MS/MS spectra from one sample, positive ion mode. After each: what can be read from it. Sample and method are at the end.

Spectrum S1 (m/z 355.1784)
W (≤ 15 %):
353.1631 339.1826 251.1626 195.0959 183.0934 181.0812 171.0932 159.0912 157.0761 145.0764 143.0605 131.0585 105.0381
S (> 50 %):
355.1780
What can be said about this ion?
Best ion formula, uncertain: C16H24FN4O4+. Class: Oxazinanes. Estimated probability 0.69. Observed at 3.5 min.
Peaks: 157.0761 = C10H9N2+ (C6H15FN2O4 lost); 159.0912 = C10H11N2+ (C6H13FN2O4 lost); 171.0932 = C8H12FN2O+ (C8H12N2O3 lost); 183.0934 = C9H12FN2O+ (C7H12N2O3 lost); 251.1626 = C13H21N3O2+•; 355.1780 = C16H24FN4O4+ precursor

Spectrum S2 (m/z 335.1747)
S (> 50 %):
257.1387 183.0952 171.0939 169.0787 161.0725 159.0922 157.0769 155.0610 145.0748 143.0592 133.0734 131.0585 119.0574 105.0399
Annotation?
Unassigned. Observed at 3.3 min.

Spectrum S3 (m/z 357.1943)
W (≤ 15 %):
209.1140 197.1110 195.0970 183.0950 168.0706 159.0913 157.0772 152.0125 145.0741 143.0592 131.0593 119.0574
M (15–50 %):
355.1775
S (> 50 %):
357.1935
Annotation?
Tentative formulas, best first: C17H30N2O4P+ 0.68. The first would be C17H29N2O4P as [M+H]+. By mass alone: 159.0913 C10H11N2+. Observed at 3.2 min.

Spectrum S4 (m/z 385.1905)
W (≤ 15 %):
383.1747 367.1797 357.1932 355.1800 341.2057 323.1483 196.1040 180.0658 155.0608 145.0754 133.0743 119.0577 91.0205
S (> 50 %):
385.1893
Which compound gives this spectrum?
Precursor loses H2O to 367.1797, CH2O to 355.1800. By mass alone: 155.0608 C10H7N2+. Observed at 3.5 min.

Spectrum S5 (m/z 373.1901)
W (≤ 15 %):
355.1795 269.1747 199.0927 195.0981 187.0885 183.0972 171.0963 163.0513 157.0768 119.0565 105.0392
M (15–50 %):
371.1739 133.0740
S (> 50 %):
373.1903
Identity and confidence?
Precursor loses H2O to 355.1795. Observed at 3.4 min.

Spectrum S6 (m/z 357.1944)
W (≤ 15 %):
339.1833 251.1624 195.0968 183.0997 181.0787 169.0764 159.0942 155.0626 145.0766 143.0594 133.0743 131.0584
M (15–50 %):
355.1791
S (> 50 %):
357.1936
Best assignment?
Precursor loses H2O to 339.1833. By mass alone: 169.0764 C11H9N2+. Observed at 3.2 min.

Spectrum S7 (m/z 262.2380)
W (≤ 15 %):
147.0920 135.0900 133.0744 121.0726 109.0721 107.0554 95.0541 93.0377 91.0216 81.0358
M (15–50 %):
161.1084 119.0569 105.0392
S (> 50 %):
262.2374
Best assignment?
No confident match or formula. Observed at 3.2 min.

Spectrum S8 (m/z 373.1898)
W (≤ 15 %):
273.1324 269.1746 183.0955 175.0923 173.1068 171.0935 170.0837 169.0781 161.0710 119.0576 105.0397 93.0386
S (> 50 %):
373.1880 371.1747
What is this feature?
By mass alone: 173.1068 C11H13N2+. Observed at 3.4 min.

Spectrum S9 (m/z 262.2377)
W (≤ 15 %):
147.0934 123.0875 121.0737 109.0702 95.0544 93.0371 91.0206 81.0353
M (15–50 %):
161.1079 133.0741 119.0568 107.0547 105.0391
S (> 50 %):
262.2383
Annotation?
Not annotated. Observed at 3.2 min.

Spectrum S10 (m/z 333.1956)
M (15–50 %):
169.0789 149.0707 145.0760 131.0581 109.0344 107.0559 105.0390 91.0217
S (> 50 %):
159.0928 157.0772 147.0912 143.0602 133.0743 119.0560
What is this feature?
By mass alone: 147.0912 C9H11N2+, 145.0760 C9H9N2+, 143.0602 C9H7N2+. Observed at 3.5 min.

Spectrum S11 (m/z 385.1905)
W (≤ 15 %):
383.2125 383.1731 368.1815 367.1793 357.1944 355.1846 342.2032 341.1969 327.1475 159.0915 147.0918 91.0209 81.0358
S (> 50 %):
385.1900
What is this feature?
Precursor loses H2O to 367.1793, CO to 357.1944. By mass alone: 159.0915 C10H11N2+, 147.0918 C9H11N2+. Observed at 3.4 min.

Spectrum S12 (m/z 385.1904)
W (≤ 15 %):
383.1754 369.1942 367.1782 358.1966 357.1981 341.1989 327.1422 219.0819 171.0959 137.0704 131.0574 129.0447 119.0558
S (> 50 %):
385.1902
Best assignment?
Precursor loses H2O to 367.1782, CO2 to 341.1989. By mass alone: 129.0447 C8H5N2+. Observed at 3.4 min.

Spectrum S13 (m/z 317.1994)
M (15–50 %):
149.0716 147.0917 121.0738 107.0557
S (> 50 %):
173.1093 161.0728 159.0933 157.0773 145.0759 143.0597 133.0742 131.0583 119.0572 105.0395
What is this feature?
By mass alone: 147.0917 C9H11N2+, 145.0759 C9H9N2+. Observed at 3.4 min.

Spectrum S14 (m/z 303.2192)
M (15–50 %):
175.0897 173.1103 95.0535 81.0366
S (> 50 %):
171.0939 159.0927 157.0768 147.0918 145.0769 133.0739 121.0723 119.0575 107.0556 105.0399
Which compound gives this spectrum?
By mass alone: 147.0918 C9H11N2+. Observed at 3.2 min.

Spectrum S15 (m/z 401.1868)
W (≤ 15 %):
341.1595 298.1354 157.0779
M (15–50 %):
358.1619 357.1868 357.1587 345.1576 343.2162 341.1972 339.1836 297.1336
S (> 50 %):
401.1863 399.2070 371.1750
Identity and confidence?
Best ion formula, uncertain: C25H25N2O3+. Observed at 3.3 min.

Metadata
Organism: Lobophytum sp.
Acquired on: maXis
Material: soft coral extract
Project: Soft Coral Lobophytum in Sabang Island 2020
Keywords: Soft Coral, Diterpene, Cembranoids
